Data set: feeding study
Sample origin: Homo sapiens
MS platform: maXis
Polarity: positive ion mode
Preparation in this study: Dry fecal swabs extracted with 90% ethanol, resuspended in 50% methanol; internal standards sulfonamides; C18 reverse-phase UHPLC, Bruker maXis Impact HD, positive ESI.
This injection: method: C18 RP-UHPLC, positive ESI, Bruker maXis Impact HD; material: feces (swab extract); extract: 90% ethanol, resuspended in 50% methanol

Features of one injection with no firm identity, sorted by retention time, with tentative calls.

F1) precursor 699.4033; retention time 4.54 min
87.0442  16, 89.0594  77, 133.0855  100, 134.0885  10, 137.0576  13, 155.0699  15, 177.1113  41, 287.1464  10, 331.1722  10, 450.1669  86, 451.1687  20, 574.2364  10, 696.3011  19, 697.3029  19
By mass alone: 89.0594 C4H9O2+, 87.0442 C4H7O2+.

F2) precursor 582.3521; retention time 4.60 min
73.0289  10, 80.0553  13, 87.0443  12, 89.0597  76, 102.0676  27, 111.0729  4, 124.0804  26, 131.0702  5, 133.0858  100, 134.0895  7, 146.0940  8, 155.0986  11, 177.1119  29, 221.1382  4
By mass alone: 131.0702 C6H11O3+, 89.0597 C4H9O2+, 87.0443 C4H7O2+, 73.0289 C3H5O2+.

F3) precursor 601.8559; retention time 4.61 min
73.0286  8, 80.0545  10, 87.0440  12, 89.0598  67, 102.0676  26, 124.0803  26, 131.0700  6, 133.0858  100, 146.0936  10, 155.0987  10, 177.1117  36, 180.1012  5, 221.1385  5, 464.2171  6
By mass alone: 89.0598 C4H9O2+, 87.0440 C4H7O2+, 73.0286 C3H5O2+.

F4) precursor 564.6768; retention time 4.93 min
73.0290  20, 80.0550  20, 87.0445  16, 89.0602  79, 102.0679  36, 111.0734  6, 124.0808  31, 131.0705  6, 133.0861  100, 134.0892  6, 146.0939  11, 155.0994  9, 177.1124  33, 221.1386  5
By mass alone: 133.0861 C6H13O3+, 131.0705 C6H11O3+, 89.0602 C4H9O2+, 87.0445 C4H7O2+, 73.0290 C3H5O2+.

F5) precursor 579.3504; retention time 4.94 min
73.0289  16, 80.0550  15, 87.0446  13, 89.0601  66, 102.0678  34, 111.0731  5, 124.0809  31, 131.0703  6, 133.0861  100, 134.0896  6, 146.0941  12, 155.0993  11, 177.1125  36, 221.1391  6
By mass alone: 133.0861 C6H13O3+, 131.0703 C6H11O3+, 89.0601 C4H9O2+, 87.0446 C4H7O2+, 73.0289 C3H5O2+.

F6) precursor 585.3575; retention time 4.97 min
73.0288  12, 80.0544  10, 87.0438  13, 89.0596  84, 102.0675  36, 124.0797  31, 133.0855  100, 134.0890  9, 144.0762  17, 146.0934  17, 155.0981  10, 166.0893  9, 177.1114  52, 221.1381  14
By mass alone: 144.0762 C5H10N3O2+, 89.0596 C4H9O2+, 87.0438 C4H7O2+, 73.0288 C3H5O2+.

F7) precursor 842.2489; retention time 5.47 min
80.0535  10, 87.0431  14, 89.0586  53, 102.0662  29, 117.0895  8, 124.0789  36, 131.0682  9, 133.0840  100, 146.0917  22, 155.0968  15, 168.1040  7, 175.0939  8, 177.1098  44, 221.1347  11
By mass alone: 146.0917 C5H12N3O2+, 102.0662 C3H8N3O+.

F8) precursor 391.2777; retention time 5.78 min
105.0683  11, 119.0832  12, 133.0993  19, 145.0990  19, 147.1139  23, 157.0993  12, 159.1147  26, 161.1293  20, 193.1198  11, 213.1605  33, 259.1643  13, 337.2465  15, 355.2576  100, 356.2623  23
Mass differences fit 2 H2O to 355.2576, 3 H2O to 337.2465.

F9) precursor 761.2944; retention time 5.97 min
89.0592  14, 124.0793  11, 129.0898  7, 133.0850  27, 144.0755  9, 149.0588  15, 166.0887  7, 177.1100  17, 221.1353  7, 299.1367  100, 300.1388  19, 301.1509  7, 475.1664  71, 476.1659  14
By mass alone: 89.0592 C4H9O2+.

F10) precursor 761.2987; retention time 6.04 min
89.0596  2, 133.0850  4, 177.1114  2, 241.1327  9 [C15H17N2O+], 299.1377  69 [C17H19N2O3+], 300.1413  13, 301.1496  3, 457.1589  8, 475.1687  100, 476.1725  26, 477.1722  5
[M+H]+ of C39H44N4O12; a weak lead is C=CC1=C(C)C(=Cc2[nH]c(Cc3[nH]c(C=C4NC(=O)C(C)=C4C=C)c(C)c3CCC(=O)O)c(CCC(=O)OC3C(O)OC(C(=O)O)C(O)C3O)c2C)NC1=O or something close to it. Class: Tetrapyrroles and derivatives.
Structure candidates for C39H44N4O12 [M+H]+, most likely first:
  Bilirubin glucuronide, C=CC1=C(C)C(=Cc2[nH]c(Cc3[nH]c(C=C4NC(=O)C(C)=C4C=C)c(C)c3CCC(=O)O)c(CCC(=O)OC3OC(C(=O)O)C(O)C(O)C3O)c2C)NC1=O 0.22
  mono(glucosyluronic acid)bilirubin, C=CC1=C(C)C(=Cc2[nH]c(Cc3[nH]c(C=C4NC(=O)C(C)=C4C=C)c(C)c3CCC(=O)OC3OC(C(=O)O)C(O)C(O)C3O)c(CCC(=O)O)c2C)NC1=O 0.13
  C=CC1=C(C)C(=Cc2[nH]c(Cc3[nH]c(C=C4NC(=O)C(C)=C4C=C)c(C)c3CCC(=O)O)c(CCC(=O)OC3C(O)OC(C(=O)O)C(O)C3O)c2C)NC1=O 0.12
  C=CC1=C(C)C(=Cc2[nH]c(Cc3[nH]c(C=C4NC(=O)C(C)=C4C=C)c(C)c3CCC(=O)OC3C(O)C(O)OC(C(=O)O)C3O)c(CCC(=O)O)c2C)NC1=O 0.04
  C=CC1=C(C)C(=Cc2[nH]c(Cc3[nH]c(C=C4NC(=O)C(C)=C4C=C)c(C)c3CCC(=O)O)c(CCC(=O)OC3C(O)C(O)OC(C(=O)O)C3O)c2C)NC1=O 0.03
  other 0.46

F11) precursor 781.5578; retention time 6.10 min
89.0593  21, 124.0812  9, 133.0843  25, 137.0599  10 [C8H9O2+], 144.0765  9, 177.1118  12, 197.0768  9, 337.2528  19 [C24H33O+], 355.2620  100 [C24H35O2+], 356.2648  26, 357.2761  19, 373.2732  71 [C24H37O3+], 374.2771  20, 391.2830  28 [C24H39O4+]
Best ion formula, uncertain: C48H77O8+. A better scan would help confirm this.

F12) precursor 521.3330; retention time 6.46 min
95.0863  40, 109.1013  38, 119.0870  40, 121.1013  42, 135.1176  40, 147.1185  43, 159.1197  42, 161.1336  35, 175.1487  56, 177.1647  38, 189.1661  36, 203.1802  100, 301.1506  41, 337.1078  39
By mass alone: 135.1176 C10H15+, 121.1013 C9H13+, 109.1013 C8H13+, 95.0863 C7H11+.

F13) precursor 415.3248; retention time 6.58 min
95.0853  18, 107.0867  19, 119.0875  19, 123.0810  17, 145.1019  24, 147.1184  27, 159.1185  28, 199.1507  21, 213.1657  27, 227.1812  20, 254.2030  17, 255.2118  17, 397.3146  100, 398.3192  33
Mass differences fit H2O to 397.3146. By mass alone: 145.1019 C11H13+, 123.0810 C8H11O+, 95.0853 C7H11+.

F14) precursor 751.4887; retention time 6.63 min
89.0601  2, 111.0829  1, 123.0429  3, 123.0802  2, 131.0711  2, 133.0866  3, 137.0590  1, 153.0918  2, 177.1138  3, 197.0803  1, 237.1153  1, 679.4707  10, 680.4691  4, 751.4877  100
By mass alone: 153.0918 C9H13O2+, 133.0866 C6H13O3+, 131.0711 C6H11O3+, 89.0601 C4H9O2+.

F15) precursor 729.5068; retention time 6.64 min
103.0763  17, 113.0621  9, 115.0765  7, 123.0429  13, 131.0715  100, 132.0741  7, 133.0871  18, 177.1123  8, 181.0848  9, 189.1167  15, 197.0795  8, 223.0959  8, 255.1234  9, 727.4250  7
Unknown.

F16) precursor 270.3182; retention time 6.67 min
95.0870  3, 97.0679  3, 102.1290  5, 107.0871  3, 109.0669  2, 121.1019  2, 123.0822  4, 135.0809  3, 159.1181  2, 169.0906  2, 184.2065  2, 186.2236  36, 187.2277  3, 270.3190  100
Unknown.

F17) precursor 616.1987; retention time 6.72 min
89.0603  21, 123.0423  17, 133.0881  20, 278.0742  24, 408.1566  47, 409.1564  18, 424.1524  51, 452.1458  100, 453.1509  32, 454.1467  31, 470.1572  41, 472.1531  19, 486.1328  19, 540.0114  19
Mass differences fit C6H10O5 to 454.1467. By mass alone: 89.0603 C4H9O2+.

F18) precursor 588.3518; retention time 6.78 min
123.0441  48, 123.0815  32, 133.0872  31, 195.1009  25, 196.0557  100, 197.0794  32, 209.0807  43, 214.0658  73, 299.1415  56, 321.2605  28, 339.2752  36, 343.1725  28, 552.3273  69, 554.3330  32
By mass alone: 123.0441 C7H7O2+.

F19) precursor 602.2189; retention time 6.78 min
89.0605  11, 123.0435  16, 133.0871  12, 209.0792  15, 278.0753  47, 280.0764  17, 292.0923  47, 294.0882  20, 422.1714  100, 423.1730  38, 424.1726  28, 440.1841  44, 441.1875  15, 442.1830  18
By mass alone: 89.0605 C4H9O2+.

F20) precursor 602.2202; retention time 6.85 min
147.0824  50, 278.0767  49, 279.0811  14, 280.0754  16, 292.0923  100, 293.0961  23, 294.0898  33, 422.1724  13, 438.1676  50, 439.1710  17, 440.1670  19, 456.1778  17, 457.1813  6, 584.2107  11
Mass differences fit H2O to 584.2107, C6H10O5 to 440.1670.

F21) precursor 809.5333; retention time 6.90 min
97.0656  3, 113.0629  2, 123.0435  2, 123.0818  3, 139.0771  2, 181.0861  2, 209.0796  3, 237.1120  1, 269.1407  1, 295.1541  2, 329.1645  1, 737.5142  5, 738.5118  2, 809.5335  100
By mass alone: 97.0656 C6H9O+.

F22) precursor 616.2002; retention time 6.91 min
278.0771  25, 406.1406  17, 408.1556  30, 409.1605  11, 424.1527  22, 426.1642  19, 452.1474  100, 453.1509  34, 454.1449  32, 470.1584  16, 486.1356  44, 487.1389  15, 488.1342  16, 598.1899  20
Tentative formulas, best first: C23H39NO16P+ 0.52; C28H35NNaO13+ 0.46. If C23H39NO16P+: fragment formulas: 598.1899 C23H37NO15P+, 488.1342 C20H27NO11P+, 486.1356 C17H29NO13P+, 470.1584 C21H29NO9P+, 452.1474 C21H27NO8P+, 424.1527 C20H27NO7P+, 408.1556 C20H27NO6P+, 406.1406 C20H25NO6P+. Mass differences fit H2O to 598.1899.

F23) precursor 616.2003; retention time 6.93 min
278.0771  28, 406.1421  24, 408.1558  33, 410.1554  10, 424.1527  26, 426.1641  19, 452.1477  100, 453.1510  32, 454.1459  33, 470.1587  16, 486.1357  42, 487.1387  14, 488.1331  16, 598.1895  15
Tentative formulas, best first: C23H39NO16P+ 0.69; C28H35NNaO13+ 0.23. If C23H39NO16P+: main product ions: 598.1895 C23H37NO15P+, 488.1331 C20H27NO11P+, 486.1357 C17H29NO13P+, 470.1587 C21H29NO9P+, 454.1459 C17H29NO11P+, 452.1477 C21H27NO8P+, 424.1527 C20H27NO7P+, 408.1558 C20H27NO6P+, 406.1421 C20H25NO6P+. Mass differences fit H2O to 598.1895, C6H10O5 to 454.1459.

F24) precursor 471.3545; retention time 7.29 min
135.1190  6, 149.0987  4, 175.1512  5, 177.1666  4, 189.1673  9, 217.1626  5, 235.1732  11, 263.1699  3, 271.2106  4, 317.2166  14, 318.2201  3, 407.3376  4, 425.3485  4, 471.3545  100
Mass differences fit CH2O2 to 425.3485, CH2O2 + H2O to 407.3376.

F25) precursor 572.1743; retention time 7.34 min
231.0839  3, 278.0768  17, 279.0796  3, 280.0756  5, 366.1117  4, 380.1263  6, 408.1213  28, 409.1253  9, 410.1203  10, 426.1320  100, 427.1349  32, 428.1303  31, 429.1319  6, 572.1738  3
Tentative formulas, best first: C26H31NNaO12+ 0.26.

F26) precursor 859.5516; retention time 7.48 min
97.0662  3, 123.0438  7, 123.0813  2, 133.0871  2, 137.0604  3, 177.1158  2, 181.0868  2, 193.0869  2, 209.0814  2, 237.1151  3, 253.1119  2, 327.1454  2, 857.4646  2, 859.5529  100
By mass alone: 137.0604 C8H9O2+, 123.0813 C8H11O+.

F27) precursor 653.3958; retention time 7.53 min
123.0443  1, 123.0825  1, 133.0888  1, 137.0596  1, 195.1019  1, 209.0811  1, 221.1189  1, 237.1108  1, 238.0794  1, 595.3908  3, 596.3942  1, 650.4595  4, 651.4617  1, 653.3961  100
By mass alone: 123.0443 C7H7O2+.

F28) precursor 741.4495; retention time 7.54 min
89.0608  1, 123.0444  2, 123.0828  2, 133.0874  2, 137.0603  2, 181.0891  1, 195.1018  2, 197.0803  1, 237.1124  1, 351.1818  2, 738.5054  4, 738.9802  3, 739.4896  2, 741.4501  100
By mass alone: 137.0603 C8H9O2+, 123.0444 C7H7O2+.

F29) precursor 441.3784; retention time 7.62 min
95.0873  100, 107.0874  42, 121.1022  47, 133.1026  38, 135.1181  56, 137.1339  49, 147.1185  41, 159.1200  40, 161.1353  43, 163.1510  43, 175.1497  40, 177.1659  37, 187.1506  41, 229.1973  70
No annotation.
